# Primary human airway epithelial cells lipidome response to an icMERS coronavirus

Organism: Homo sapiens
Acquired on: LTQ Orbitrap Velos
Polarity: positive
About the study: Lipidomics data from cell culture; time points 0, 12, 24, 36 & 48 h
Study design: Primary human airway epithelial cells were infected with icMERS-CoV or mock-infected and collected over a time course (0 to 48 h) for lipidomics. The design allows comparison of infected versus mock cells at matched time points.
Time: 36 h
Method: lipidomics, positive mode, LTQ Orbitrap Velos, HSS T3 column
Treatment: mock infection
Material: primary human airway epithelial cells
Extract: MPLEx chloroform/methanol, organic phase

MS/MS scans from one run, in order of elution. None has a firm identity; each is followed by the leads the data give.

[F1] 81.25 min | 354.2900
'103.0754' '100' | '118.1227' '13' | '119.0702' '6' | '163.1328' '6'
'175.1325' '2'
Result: Small ions: 119.0702 C5H11O3+, 118.1227 C6H16NO+.

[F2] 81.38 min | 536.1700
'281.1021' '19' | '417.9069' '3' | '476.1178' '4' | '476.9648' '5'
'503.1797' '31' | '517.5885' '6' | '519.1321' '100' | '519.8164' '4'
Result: Reads as siloxane background ion. A better scan would help confirm this.

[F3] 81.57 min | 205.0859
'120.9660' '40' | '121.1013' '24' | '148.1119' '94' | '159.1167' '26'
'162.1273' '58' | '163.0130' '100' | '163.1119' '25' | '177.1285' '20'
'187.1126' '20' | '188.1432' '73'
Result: Ion formula probably C12H13O3+. This spectrum alone may not be enough to confirm it.

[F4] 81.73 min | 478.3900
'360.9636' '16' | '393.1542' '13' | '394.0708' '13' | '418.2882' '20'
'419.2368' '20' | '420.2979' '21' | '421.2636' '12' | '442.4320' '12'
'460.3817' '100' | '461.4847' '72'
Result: Ion formula probably C29H52NO4+.

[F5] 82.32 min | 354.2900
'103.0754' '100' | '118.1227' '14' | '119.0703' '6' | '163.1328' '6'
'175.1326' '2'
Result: Small ions: 119.0703 C5H11O3+, 118.1227 C6H16NO+.

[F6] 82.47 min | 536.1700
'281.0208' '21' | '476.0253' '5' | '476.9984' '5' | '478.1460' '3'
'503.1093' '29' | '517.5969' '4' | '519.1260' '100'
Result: Reads as siloxane background ion. A better scan would help confirm this.

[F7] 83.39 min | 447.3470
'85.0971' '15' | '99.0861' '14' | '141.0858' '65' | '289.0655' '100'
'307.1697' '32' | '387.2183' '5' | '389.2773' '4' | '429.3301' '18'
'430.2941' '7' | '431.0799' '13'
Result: Ion formula probably C28H47O4+. A better scan would help confirm this. Some main peaks are unassigned, so the spectrum may be mixed.

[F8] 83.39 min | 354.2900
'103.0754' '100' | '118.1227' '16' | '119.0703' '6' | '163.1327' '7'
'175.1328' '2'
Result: Small ions: 119.0703 C5H11O3+, 118.1227 C6H16NO+.

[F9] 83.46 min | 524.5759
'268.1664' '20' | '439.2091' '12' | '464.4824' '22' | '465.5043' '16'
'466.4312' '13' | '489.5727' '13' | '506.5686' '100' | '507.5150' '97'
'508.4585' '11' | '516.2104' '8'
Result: Ion formula probably C35H74NO+.

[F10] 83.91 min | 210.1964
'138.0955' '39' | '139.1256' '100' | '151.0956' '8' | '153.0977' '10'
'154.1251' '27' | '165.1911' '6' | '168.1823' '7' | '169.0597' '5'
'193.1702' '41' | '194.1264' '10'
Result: Ion formula C12H24N3+; adduct and structure open. A better scan would help confirm this. Some main peaks are unassigned, so the spectrum may be mixed.

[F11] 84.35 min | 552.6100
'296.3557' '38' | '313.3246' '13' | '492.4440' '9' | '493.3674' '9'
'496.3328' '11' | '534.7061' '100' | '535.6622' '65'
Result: Reads as inorganic or metal-containing ion.

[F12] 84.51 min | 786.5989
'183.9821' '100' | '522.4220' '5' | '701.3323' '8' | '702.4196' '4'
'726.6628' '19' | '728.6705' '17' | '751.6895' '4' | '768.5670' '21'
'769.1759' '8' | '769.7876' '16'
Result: Ion formula probably C44H85NO8P+.

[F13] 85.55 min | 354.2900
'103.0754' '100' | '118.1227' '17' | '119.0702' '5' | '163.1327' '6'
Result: Small ions: 119.0702 C5H11O3+, 118.1227 C6H16NO+.

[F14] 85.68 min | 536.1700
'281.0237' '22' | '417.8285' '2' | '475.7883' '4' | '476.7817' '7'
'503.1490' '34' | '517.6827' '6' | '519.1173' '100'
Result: Reads as siloxane background ion. A better scan would help confirm this.

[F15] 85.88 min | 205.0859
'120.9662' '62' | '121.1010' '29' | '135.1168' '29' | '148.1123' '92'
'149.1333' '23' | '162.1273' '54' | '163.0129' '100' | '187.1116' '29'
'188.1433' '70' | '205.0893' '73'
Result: Unknown.

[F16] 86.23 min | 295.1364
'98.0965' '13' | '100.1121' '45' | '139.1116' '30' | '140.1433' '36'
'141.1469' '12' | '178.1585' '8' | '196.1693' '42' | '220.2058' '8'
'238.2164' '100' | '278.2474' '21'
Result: Small ions: 100.1121 C6H14N+, 98.0965 C6H12N+.

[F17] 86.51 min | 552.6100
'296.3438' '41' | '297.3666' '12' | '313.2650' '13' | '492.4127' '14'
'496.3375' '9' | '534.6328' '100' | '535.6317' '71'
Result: Reads as inorganic or metal-containing ion.

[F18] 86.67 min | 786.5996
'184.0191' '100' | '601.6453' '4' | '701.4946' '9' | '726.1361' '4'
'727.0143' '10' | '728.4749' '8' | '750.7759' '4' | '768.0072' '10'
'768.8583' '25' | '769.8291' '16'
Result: Ion formula probably C44H85NO8P+. Some main peaks are unassigned, so the spectrum may be mixed.

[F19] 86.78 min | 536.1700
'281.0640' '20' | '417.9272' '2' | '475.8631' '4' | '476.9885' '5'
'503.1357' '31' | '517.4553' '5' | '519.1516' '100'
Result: Reads as siloxane background ion. A better scan would help confirm this.

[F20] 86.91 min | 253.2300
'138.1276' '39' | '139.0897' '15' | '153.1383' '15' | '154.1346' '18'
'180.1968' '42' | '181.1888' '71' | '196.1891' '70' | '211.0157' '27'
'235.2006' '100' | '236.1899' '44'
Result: Not annotated.

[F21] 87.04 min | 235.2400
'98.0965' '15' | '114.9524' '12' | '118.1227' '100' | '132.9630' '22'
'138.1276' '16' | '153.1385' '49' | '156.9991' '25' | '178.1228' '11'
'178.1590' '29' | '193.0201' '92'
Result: Possibly a dimer of the ion at 118.1227. Small ions: 118.1227 C6H16NO+.

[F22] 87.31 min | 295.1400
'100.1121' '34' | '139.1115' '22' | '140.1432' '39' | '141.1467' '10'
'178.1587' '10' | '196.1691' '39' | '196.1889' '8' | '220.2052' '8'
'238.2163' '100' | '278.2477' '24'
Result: Small ions: 140.1432 C9H18N+, 100.1121 C6H14N+.

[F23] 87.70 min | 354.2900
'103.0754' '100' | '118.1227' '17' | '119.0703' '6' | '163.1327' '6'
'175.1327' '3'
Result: Small ions: 119.0703 C5H11O3+, 118.1227 C6H16NO+.

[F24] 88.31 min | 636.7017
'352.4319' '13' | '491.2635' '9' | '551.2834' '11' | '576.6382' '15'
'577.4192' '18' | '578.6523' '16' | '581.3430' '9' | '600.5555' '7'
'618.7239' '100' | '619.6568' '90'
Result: Ion formula probably C43H90NO+.

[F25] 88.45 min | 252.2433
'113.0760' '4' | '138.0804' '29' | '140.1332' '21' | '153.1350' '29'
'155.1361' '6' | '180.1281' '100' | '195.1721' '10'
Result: Ion formula C15H30N3+; adduct and structure open. A better scan would help confirm this. Some main peaks are unassigned, so the spectrum may be mixed.

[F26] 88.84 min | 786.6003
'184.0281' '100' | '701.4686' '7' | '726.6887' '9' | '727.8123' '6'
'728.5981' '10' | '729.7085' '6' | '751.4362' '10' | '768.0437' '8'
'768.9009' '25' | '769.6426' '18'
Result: Ion formula probably C44H85NO8P+. Likely class: Glycerophospholipids.
Peak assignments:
m/z 184.0281 C8H9O3P+•

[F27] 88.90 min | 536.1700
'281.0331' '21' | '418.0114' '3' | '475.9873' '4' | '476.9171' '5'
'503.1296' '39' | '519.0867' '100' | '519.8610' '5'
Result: Reads as siloxane background ion. A better scan would help confirm this.

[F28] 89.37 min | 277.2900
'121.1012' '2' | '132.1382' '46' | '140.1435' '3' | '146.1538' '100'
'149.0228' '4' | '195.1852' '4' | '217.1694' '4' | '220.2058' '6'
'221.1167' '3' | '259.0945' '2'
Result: No confident match or formula.

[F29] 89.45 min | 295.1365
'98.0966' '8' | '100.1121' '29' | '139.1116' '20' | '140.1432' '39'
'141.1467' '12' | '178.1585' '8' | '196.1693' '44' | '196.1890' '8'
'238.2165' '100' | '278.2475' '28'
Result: Small ions: 100.1121 C6H14N+, 98.0966 C6H12N+.

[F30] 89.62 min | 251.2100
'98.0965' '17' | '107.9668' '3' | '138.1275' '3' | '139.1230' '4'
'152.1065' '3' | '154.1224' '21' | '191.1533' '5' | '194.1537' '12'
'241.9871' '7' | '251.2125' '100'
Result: Candidate ion formulas, none certain: C15H27N2O+ (75% of fragment height). The first would be C15H26N2O as [M+H]+. If C15H27N2O+: main product ions: 194.1537 C12H20NO+, 191.1533 C12H19N2+, 154.1224 C9H16NO+, 152.1065 C9H14NO+, 139.1230 C8H15N2+, 138.1275 C9H16N+, 98.0965 C6H12N+.

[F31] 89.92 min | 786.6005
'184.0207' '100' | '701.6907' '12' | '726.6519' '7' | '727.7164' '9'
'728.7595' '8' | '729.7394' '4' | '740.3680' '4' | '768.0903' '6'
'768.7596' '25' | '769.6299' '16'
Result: Ion formula probably C44H85NO8P+.
